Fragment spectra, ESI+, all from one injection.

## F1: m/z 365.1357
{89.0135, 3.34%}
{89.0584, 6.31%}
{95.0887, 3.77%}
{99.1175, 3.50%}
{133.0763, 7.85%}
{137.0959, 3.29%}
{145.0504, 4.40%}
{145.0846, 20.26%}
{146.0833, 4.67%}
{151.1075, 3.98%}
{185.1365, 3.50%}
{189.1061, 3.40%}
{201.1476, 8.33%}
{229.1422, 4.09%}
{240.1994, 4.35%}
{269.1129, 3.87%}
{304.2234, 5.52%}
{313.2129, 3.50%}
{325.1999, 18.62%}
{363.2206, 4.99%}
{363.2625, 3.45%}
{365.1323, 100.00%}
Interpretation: Ion formula C20H22NaO5+; adduct and structure open. Another ion of the same compound would help confirm this. Retention time: 6.7 min.

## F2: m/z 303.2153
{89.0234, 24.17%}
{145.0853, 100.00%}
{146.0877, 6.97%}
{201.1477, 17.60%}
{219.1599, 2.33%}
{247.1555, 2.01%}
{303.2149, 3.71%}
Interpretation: Likely dibutyl 2-butoxybutanedioate, CCCCOC(=O)CC(OCCCC)C(=O)OCCCC (C16H30O5, [M+H]+). Retention time: 6.7 min.
Structure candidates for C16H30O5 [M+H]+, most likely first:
0.72 dibutyl 2-butoxybutanedioate, CCCCOC(=O)CC(OCCCC)C(=O)OCCCC
0.03 bis(2-methylpropyl) 2-(2-methylpropoxy)butanedioate, CC(C)COC(=O)CC(OCC(C)C)C(=O)OCC(C)C
0.25 something else
Assigned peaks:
303.2149: C16H31O5+ precursor
201.1477: C11H21O3+
145.0853: C7H13O3+
89.0234: C3H5O3+

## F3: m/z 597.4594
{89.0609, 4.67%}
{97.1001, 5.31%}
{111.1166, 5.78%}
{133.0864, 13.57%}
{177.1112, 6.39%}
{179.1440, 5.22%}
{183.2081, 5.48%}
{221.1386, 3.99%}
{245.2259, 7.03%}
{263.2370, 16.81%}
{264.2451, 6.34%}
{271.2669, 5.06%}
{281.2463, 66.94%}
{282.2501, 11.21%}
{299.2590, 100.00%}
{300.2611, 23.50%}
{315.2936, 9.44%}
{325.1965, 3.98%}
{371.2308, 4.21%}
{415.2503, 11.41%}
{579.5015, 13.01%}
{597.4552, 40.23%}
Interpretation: Tentative composition C31H65O10+. Retention time: 6.7 min.
Assigned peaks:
597.4552: C31H65O10+ precursor
415.2503: C18H39O10+
371.2308: C16H35O9+
299.2590: C18H35O3+
281.2463: C18H33O2+
263.2370: C18H31O+
245.2259: C18H29+
179.1440: C12H19O+
177.1112: C8H17O4+
133.0864: C6H13O3+
111.1166: C8H15+
97.1001: C7H13+
89.0609: C4H9O2+

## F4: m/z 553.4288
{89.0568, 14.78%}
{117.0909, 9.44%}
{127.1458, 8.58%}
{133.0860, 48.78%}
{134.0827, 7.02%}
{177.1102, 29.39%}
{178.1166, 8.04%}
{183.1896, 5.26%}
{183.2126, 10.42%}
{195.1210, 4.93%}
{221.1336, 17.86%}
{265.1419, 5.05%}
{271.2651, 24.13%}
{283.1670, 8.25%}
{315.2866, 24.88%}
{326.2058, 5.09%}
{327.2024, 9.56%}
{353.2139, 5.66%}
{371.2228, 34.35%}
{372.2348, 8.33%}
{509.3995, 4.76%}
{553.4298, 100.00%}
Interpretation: Tentative composition C29H61O9+. Retention time: 6.7 min.
Structure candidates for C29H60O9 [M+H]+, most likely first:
0.13 CCCCCCCCCCCCCOCCOCCOCCOCCOCCOCCOCCOCCO
0.06 CC(C)CCCCCCCCCCOCCOCCOCCOCCOCCOCCOCCOCCO
0.81 something else
Assigned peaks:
553.4298: C29H61O9+ precursor
509.3995: C27H57O8+ (loss of C2H4O)
353.2139: C16H33O8+
327.2024: C14H31O8+
315.2866: C19H39O3+
271.2651: C17H35O2+
265.1419: C15H21O4+
221.1336: C17H17+
195.1210: C8H19O5+
183.2126: C13H27+
133.0860: C6H13O3+
117.0909: C6H13O2+

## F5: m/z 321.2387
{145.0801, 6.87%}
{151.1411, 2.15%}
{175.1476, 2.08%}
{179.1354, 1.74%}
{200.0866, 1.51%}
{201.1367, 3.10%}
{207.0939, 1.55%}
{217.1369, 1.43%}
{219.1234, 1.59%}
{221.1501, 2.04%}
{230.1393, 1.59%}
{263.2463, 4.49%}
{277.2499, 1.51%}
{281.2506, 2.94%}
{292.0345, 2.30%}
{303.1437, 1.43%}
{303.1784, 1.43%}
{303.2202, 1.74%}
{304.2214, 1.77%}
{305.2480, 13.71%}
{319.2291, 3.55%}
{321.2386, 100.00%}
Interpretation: Ion formula C18H34NaO3+; adduct and structure open. Another ion of the same compound would help confirm this. Retention time: 6.7 min.

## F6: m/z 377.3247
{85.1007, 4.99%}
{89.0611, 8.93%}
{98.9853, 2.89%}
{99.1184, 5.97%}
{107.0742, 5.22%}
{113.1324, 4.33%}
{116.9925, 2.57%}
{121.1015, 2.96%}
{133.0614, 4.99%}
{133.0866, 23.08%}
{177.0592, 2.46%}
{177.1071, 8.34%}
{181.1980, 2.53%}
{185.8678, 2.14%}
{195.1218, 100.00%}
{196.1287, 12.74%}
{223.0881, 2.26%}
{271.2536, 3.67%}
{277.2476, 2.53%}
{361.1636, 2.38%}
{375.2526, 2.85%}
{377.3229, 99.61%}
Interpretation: Tentatively 2-[2-[2-(2-tridecoxyethoxy)ethoxy]ethoxy]ethanol, CCCCCCCCCCCCCOCCOCCOCCOCCO or a related isomer (C21H44O5, [M+H]+). Class: Organooxygen compounds. Retention time: 6.8 min.
Structure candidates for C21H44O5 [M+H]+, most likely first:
0.55 2-[2-[2-(2-tridecoxyethoxy)ethoxy]ethoxy]ethanol, CCCCCCCCCCCCCOCCOCCOCCOCCO
0.04 2-[2-[2-[2-(11-methyldodecoxy)ethoxy]ethoxy]ethoxy]ethanol, CC(C)CCCCCCCCCCOCCOCCOCCOCCO
0.41 something else
Assigned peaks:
377.3229: C21H45O5+ precursor
195.1218: C8H19O5+
113.1324: C8H17+
99.1184: C7H15+
85.1007: C6H13+

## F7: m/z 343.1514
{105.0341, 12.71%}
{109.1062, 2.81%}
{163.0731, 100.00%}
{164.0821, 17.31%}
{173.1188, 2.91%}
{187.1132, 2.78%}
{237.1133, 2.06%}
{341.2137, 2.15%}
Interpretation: Ion formula C20H23O5+; adduct and structure open. A better scan would help confirm this. Much of the strong signal is not assigned to this ion. Retention time: 6.9 min.

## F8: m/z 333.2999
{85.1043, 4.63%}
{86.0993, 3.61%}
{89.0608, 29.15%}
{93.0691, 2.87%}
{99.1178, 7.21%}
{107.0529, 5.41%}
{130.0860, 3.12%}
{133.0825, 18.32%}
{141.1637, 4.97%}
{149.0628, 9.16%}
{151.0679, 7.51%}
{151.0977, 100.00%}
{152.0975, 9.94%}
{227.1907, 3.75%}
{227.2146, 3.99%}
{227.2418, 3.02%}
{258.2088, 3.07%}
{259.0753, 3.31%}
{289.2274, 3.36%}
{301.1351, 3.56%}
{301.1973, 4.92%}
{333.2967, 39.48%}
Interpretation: Likely formula C19H40O4 ([M+H]+, ion C19H41O4+). A better scan would help confirm this. Retention time: 6.9 min.
Structure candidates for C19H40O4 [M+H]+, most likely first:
0.31 2-[2-(2-tridecoxyethoxy)ethoxy]ethanol, CCCCCCCCCCCCCOCCOCCOCCO
0.04 2-[2-(2-tridecan-5-yloxyethoxy)ethoxy]ethanol, CCCCCCCCC(CCCC)OCCOCCOCCO
0.03 2-[2-(2-tridecan-6-yloxyethoxy)ethoxy]ethanol, CCCCCCCC(CCCCC)OCCOCCOCCO
0.03 2-[2-[2-(2-pentyloctoxy)ethoxy]ethoxy]ethanol, CCCCCCC(CCCCC)COCCOCCOCCO
0.59 something else
Assigned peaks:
333.2967: C19H41O4+ precursor
151.0977: C6H15O4+
141.1637: C10H21+
99.1178: C7H15+

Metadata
Sample origin: Homo sapiens
Instrument: maXis
Study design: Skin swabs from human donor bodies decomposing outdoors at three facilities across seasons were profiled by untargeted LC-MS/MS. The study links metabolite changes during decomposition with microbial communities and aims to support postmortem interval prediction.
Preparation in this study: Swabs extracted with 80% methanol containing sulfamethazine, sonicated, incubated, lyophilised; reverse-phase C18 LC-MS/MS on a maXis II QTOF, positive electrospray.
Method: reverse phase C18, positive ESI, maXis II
Clinical group: deceased
Treatment: decomposition of donor body outdoors
Material: skin swab
Extract: 80% methanol
Project: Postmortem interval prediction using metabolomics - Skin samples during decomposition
